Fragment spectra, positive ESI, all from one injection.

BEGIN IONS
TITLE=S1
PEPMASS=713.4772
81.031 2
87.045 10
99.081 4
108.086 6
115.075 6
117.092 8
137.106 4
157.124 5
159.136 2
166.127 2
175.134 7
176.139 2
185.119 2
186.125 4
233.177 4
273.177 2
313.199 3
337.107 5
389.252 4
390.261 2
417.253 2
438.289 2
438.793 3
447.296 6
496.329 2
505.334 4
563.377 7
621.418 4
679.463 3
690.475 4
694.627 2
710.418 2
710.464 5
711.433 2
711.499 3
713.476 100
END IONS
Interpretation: Low-mass fragments fit 157.124 C9H17O2+, 87.045 C4H7O2+. Formula: undetermined. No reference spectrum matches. Retention 9.4 min.

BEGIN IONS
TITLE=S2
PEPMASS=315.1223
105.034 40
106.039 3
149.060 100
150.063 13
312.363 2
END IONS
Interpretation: [M+H]+ of C18H18O5; probably Diethylene glycol dibenzoate, O=C(OCCOCCOC(=O)c1ccccc1)c1ccccc1 or a near isomer. Estimated probability 0.89. Retention 9.4 min.
Fragment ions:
105.034: C7H5O+
149.060: C9H9O2+ loss of C9H10O3
Chance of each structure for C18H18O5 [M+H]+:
Diethylene glycol dibenzoate, O=C(OCCOCCOC(=O)c1ccccc1)c1ccccc1 0.42
something else 0.58

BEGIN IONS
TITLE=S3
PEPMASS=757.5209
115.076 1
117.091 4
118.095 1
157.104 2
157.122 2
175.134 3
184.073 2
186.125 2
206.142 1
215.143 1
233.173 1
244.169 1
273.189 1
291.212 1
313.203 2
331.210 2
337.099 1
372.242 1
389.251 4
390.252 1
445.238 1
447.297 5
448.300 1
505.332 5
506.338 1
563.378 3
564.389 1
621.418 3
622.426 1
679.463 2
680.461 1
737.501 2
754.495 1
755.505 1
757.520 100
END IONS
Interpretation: Tentative composition C42H75N2NaO6P+. Another ion of the same compound would help confirm this. Estimated probability 0.82. Retention 9.4 min.
Fragment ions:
115.076: C6H11O2+
117.091: C6H13O2+
157.122: C9H17O2+
175.134: C9H19O3+
186.125: C11H17NNa+
757.520: C42H75N2NaO6P+ precursor

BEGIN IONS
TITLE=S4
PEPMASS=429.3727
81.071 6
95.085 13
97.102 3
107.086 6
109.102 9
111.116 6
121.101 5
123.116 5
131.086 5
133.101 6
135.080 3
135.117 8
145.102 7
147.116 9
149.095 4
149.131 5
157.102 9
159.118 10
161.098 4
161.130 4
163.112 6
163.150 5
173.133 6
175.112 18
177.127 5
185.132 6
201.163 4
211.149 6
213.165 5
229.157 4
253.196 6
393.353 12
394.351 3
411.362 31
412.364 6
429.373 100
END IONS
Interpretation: [M+H]+ of C29H48O2; a weak lead is CCC(CCC(C)C1CCC2C3C(=O)C=C4CC(O)CCC4(C)C3CCC12C)C(C)C or something close to it. Likely class: Steroids and steroid derivatives. Estimated probability 0.51. Retention 9.4 min.
Fragment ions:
81.071: C6H9+
95.085: C7H11+
97.102: C7H13+
107.086: C8H11+
109.102: C8H13+
111.116: C8H15+
121.101: C9H13+
123.116: C9H15+
131.086: C10H11+
133.101: C10H13+
135.080: C9H11O+
135.117: C10H15+
145.102: C11H13+
147.116: C11H15+
149.095: C10H13O+
149.131: C11H17+
157.102: C12H13+
159.118: C12H15+
161.098: C11H13O+
163.112: C11H15O+
163.150: C12H19+
173.133: C13H17+
175.112: C12H15O+
177.127: C12H17O+
185.132: C14H17+
201.163: C15H21+
211.149: C16H19+
213.165: C16H21+
229.157: C16H21O+
393.353: C29H45+ loss of 2 H2O
411.362: C29H47O+ loss of H2O
429.373: C29H49O2+ precursor
Chance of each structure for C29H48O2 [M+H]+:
CCC(CCC(C)C1CCC2C3C(=O)C=C4CC(O)CCC4(C)C3CCC12C)C(C)C 0.24
6alpha-hydroxystigmast-4-en-3-one, CCC(CCC(C)C1CCC2C3CC(O)C4=CC(=O)CCC4(C)C3CCC12C)C(C)C 0.10
CCC(CCC(C)C1CCC2C3C(C=O)=C4CC(O)CCC4(C)C3CCC12C)C(C)C 0.05
something else 0.61

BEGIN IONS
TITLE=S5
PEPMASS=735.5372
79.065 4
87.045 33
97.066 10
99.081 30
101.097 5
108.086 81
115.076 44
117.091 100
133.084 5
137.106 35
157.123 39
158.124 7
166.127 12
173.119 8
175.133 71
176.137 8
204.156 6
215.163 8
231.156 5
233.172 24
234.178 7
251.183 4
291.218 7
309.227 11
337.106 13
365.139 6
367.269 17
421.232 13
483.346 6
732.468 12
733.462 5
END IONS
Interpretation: Tentative composition C42H76N2O6P+. A better scan would help confirm this. Estimated probability 0.69. Retention 9.5 min.
Fragment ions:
87.045: C4H7O2+
97.066: C6H9O+
99.081: C6H11O+
101.097: C6H13O+
115.076: C6H11O2+
117.091: C6H13O2+
157.123: C9H17O2+
175.133: C9H19O3+
215.163: C12H23O3+
367.269: C17H40N2O4P+

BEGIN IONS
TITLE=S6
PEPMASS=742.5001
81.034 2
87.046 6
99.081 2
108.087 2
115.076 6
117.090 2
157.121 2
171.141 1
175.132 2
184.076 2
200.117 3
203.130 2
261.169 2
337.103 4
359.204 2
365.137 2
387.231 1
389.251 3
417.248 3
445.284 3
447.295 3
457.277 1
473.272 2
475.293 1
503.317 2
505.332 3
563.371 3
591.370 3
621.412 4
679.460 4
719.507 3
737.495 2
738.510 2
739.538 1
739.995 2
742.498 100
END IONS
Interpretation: Low-mass fragments fit 87.046 C4H7O2+. Ranked ion formulas (unconfirmed): C38H74NNaO9P+ (96% of fragment height). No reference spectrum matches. Retention 9.5 min.

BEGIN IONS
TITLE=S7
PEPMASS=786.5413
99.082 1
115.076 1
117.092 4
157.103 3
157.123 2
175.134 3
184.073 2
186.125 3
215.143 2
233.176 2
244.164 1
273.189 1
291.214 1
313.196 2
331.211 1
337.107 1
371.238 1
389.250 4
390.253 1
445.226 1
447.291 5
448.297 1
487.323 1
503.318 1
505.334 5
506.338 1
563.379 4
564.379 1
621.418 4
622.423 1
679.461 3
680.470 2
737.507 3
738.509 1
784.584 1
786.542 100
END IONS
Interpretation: Likely the lipid PC O-36:6 (C44H78NO7P, [M+Na]+). Another ion of the same compound would help confirm this. Estimated probability 0.73. Retention 9.6 min.
Fragment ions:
99.082: C6H11O+
115.076: C6H11O2+
117.092: C6H13O2+
157.103: C12H13+
157.123: C9H17O2+
175.134: C9H19O3+
186.125: C11H17NNa+
233.176: C12H25O4+
487.323: C26H48O6P+
786.542: C44H78NNaO7P+ precursor

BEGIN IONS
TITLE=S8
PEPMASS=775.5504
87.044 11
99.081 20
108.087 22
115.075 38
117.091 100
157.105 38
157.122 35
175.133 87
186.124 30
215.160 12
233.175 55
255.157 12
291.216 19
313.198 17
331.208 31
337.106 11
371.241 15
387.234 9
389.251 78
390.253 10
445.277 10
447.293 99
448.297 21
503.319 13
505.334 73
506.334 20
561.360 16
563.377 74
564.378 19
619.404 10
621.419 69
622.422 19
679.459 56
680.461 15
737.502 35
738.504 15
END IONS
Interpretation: Low-mass fragments fit 87.044 C4H7O2+. Formula: undetermined. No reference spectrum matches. Retention 9.6 min.

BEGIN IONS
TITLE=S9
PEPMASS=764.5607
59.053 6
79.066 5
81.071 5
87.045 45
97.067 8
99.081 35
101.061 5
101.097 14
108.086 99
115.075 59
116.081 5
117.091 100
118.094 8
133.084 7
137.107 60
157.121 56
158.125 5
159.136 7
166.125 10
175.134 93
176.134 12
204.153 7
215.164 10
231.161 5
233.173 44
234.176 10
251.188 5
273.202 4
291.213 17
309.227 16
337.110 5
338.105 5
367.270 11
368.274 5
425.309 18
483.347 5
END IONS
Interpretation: Tentative composition C44H79NO7P+. A better scan would help confirm this. Estimated probability 0.74. Retention 9.6 min.
Fragment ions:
81.071: C6H9+
87.045: C4H7O2+
99.081: C6H11O+
101.061: C5H9O2+
101.097: C6H13O+
115.075: C6H11O2+
117.091: C6H13O2+
157.121: C9H17O2+
175.134: C9H19O3+
215.164: C12H23O3+
231.161: C12H23O4+
233.173: C12H25O4+
291.213: C22H27+
425.309: C28H41O3+

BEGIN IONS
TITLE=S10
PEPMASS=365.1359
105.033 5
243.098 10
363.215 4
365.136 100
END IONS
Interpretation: [M+Na]+ of C20H22O5; a weak lead is Di(propylene glycol) dibenzoate, CC(COCC(C)OC(=O)c1ccccc1)OC(=O)c1ccccc1 or something close to it. Estimated probability 0.70. Retention 10.4 min.
Fragment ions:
105.033: C7H5O+
243.098: C13H16NaO3+ loss of C7H6O2
365.136: C20H22NaO5+ precursor
Chance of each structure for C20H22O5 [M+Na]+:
Di(propylene glycol) dibenzoate, CC(COCC(C)OC(=O)c1ccccc1)OC(=O)c1ccccc1 0.23
[2-(benzoyloxymethyl)-2-(hydroxymethyl)butyl] benzoate, CCC(CO)(COC(=O)c1ccccc1)COC(=O)c1ccccc1 0.11
3-(3-benzoyloxypropoxy)propyl benzoate, O=C(OCCCOCCCOC(=O)c1ccccc1)c1ccccc1 0.07
1-(1-benzoyloxypropoxy)propyl benzoate, CCC(OC(=O)c1ccccc1)OC(CC)OC(=O)c1ccccc1 0.05
2-(2-benzoyloxypropoxy)propyl benzoate, CC(COC(=O)c1ccccc1)OCC(C)OC(=O)c1ccccc1 0.04
something else 0.50

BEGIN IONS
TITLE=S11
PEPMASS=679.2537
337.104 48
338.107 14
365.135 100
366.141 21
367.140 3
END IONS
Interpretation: Ranked ion formulas (unconfirmed): C40H39O10+ (96% of fragment height). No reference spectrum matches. Retention 10.4 min.

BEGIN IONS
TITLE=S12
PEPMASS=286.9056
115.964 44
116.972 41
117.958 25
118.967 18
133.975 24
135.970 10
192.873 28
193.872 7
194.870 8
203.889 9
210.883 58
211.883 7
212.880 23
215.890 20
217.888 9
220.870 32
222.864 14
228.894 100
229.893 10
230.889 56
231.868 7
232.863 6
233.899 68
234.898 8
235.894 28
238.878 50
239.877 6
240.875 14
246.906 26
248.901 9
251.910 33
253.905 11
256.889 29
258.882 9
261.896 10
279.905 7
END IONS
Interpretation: Likely inorganic or metal-containing ion. Estimated probability 0.80. Retention 10.4 min.

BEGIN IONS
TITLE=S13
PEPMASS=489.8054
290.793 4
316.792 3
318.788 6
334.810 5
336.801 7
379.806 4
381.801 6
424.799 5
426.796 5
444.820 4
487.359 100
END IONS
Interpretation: Likely inorganic or metal-containing ion. Estimated probability 0.80. Retention 10.6 min.

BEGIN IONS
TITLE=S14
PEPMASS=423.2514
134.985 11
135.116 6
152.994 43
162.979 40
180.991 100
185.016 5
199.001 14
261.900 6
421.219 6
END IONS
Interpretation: Tentatively dibutyl 2-dibutoxyphosphorylbutanedioate, CCCCOC(=O)CC(C(=O)OCCCC)P(=O)(OCCCC)OCCCC (C20H39O7P, [M+H]+). A better scan would help confirm this. Estimated probability 0.58. Retention 10.6 min.
Fragment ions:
134.985: C3H4O4P+
135.116: C10H15+
152.994: C3H6O5P+
162.979: C4H4O5P+
180.991: C4H6O6P+
Chance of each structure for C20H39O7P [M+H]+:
dibutyl 2-dibutoxyphosphorylbutanedioate, CCCCOC(=O)CC(C(=O)OCCCC)P(=O)(OCCCC)OCCCC 0.58
something else 0.42

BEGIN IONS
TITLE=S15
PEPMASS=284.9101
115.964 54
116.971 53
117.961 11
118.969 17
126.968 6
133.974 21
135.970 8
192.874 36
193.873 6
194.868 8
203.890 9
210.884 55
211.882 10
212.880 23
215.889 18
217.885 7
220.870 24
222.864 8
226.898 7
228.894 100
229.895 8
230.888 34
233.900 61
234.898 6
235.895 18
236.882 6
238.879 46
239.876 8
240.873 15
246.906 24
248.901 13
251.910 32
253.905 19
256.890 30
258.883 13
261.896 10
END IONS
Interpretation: Likely inorganic or metal-containing ion. Estimated probability 0.80. Retention 10.7 min.

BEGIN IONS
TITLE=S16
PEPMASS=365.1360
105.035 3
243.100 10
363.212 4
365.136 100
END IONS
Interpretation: Tentative composition C20H22NaO5+. A better scan would help confirm this. Estimated probability 0.83. Retention 10.8 min.
Fragment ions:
105.035: C7H5O+
365.136: C20H22NaO5+ precursor

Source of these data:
Source: Homo sapiens
MS platform: maXis
Preparation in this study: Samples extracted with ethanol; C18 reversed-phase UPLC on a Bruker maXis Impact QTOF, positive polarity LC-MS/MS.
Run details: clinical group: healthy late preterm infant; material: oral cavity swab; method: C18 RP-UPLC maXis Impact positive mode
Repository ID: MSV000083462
